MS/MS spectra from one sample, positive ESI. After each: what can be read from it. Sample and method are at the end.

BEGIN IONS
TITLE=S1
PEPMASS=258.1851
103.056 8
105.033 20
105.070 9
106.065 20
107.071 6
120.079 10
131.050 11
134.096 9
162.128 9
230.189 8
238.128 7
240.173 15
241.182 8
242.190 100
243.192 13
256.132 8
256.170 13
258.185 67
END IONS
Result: Tentative composition C17H24NO+. Retention 3.0 min.

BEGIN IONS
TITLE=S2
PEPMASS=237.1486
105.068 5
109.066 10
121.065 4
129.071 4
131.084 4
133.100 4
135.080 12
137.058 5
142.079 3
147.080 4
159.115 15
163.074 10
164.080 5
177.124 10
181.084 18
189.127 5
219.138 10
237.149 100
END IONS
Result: Precursor loses H2O to 219.138. Small ions: 109.066 C7H9O+. Retention 3.0 min.

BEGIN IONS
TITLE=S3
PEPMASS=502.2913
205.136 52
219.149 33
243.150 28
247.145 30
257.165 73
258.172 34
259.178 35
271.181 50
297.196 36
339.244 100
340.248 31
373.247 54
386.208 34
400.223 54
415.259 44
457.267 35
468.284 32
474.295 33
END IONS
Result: C27H40N3O6+; most likely C27H39N3O6 as [M+H]+. No structure assigned. Class: Carboxylic acids and derivatives. Retention 3.1 min.
Assigned peaks: 219.149 C13H19N2O+; 243.150 C15H19N2O+; 247.145 C14H19N2O2+; 257.165 C16H21N2O+; 258.172 C16H22N2O+•; 271.181 C17H23N2O+; 297.196 C19H25N2O+; 339.244 C22H31N2O+; 373.247 C22H33N2O3+; 386.208 C21H28N3O4+; 400.223 C22H30N3O4+; 415.259 C24H35N2O4+ loss of C3H5NO2; 457.267 C26H37N2O5+ loss of CH3NO; 474.295 C26H40N3O5+ loss of CO

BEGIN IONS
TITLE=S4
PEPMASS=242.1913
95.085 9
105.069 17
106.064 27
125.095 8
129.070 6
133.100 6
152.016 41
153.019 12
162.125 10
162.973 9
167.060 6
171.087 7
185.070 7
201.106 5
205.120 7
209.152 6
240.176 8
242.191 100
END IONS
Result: Tentative composition C17H24N+. This scan alone may not settle the call. Retention 3.0 min.

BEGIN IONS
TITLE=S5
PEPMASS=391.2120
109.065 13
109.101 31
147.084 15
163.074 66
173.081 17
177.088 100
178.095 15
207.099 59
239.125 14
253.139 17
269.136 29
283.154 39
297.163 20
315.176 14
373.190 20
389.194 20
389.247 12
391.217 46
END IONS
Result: Small ions: 109.101 C8H13+. Retention 2.9 min.

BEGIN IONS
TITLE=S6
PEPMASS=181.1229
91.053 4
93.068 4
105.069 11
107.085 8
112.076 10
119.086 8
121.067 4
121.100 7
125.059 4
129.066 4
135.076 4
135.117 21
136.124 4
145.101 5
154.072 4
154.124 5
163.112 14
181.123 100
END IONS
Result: [M+H]+ of C11H16O2; best candidate, uncertain: Dihydroactinidiolide, CC1(C)CCCC2(C)OC(=O)C=C12. Retention 3.3 min.
Assigned peaks: 91.053 C7H7+ loss of C4H10O2; 105.069 C8H9+ loss of C3H8O2; 107.085 C8H11+ loss of C3H6O2; 119.086 C9H11+ loss of C2H6O2; 125.059 C7H9O2+ loss of C4H8; 135.117 C10H15+ loss of CH2O2; 145.101 C11H13+ loss of 2 H2O; 163.112 C11H15O+ loss of H2O; 181.123 C11H17O2+ (precursor)
Ranked candidates for C11H16O2 [M+H]+: Dihydroactinidiolide, CC1(C)CCCC2(C)OC(=O)C=C12 0.70; 3,6,6-trimethyl-4,5,7,7a-tetrahydro-1-benzofuran-2-one, CC1=C2CCC(C)(C)CC2OC1=O 0.06; 3,4-dimethyl-1-oxaspiro[4.5]dec-3-en-2-one, CC1=C(C)C2(CCCCC2)OC1=O 0.05; other 0.19

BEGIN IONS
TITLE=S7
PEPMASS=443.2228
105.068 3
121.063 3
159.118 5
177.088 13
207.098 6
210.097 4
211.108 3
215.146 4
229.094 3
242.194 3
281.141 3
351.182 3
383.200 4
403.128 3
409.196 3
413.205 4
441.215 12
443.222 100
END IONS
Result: Precursor loses C2H4O2 to 383.200. Retention 3.1 min.

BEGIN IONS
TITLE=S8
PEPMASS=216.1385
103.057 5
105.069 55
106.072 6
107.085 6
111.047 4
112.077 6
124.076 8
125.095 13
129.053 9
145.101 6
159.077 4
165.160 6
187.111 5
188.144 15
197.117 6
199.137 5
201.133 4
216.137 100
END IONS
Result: C14H18NO+; most likely C14H17NO as [M+H]+. No structure assigned. Retention 3.2 min.
Assigned peaks: 105.069 C8H9+; 107.085 C8H11+; 112.077 C6H10NO+; 124.076 C7H10NO+ loss of C7H8; 125.095 C8H13O+ loss of C6H5N; 145.101 C11H13+ loss of C3H5NO; 187.111 C13H15O+ loss of CH3N; 188.144 C13H18N+ loss of CO; 216.137 C14H18NO+ (precursor)

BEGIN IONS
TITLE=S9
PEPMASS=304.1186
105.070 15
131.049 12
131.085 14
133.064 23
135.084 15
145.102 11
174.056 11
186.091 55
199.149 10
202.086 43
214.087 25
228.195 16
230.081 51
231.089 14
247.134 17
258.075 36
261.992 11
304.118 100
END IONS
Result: C16H18NO5+; most likely C16H17NO5 as [M+H]+. No structure assigned. Retention 3.0 min.
Assigned peaks: 105.070 C8H9+; 131.049 C9H7O+; 131.085 C10H11+; 133.064 C9H9O+; 145.102 C11H13+; 174.056 C10H8NO2+; 186.091 C12H12NO+; 202.086 C12H12NO2+; 214.087 C13H12NO2+ loss of C3H6O3; 230.081 C13H12NO3+ loss of C3H6O2; 231.089 C13H13NO3+•; 258.075 C14H12NO4+ loss of C2H6O; 304.118 C16H18NO5+ (precursor)

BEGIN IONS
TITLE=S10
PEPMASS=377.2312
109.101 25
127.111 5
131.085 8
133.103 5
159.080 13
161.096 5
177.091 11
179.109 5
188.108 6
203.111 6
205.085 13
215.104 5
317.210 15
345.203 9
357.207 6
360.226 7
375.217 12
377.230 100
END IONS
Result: Tentative composition C20H34NaO5+. Retention 3.2 min.
Assigned peaks: 109.101 C8H13+; 127.111 C8H15O+; 131.085 C10H11+; 159.080 C11H11O+; 161.096 C11H13O+; 177.091 C11H13O2+; 205.085 C12H13O3+; 215.104 C12H16NaO2+; 345.203 C19H30NaO4+ loss of CH4O; 360.226 C20H33NaO4+•; 377.230 C20H34NaO5+ (precursor)

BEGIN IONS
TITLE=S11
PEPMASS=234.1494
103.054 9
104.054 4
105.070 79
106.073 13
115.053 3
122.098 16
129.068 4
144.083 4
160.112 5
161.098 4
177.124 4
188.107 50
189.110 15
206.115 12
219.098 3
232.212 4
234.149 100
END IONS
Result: Tentative composition C14H20NO2+. This scan alone may not settle the call. Retention 3.2 min.
Assigned peaks: 103.054 C8H7+; 105.070 C8H9+; 160.112 C11H14N+ loss of C3H6O2; 188.107 C12H14NO+ loss of C2H6O; 234.149 C14H20NO2+ (precursor)

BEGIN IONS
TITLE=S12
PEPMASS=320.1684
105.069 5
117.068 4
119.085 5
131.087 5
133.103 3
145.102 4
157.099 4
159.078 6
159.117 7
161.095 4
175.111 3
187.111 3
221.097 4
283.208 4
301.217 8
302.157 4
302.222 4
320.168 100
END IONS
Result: Tentative composition C18H26NO2S+. This scan alone may not settle the call. Retention 3.1 min.

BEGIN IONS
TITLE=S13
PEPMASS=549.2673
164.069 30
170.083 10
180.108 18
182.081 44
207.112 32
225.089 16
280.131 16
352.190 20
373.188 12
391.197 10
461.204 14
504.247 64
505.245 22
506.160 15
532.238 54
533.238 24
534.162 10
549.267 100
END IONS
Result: Precursor loses NH3 to 532.238, CH3NO to 504.247. Retention 3.1 min.

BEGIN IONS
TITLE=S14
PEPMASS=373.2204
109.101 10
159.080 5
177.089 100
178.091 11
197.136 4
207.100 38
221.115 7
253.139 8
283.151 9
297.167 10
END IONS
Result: [M+H-H2O]+ of C15H30N6O6; a weak lead is Hexa(methoxymethyl)melamine, COCN(COC)c1nc(N(COC)COC)nc(N(COC)COC)n1 or something close to it. Retention 3.2 min.
Assigned peaks: 109.101 C8H13+; 159.080 C11H11O+; 177.089 C7H9N6+; 207.100 C10H13N3O2+•; 283.151 C11H19N6O3+ loss of C4H10O2; 297.167 C12H21N6O3+ loss of C3H8O2
Ranked candidates for C15H30N6O6 [M+H-H2O]+: Hexa(methoxymethyl)melamine, COCN(COC)c1nc(N(COC)COC)nc(N(COC)COC)n1 0.18; other 0.82

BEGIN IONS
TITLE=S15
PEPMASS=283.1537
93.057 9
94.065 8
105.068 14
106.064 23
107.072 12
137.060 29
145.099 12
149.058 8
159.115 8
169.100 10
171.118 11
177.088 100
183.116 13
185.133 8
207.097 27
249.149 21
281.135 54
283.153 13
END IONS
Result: Small ions: 171.118 C13H15+, 106.064 C7H8N+, 94.065 C6H8N+. Retention 3.0 min.

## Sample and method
Source: Cyanobacteria
Mass spectrometer: maXis
Project: Cyanobacteria Plate 32 33 34
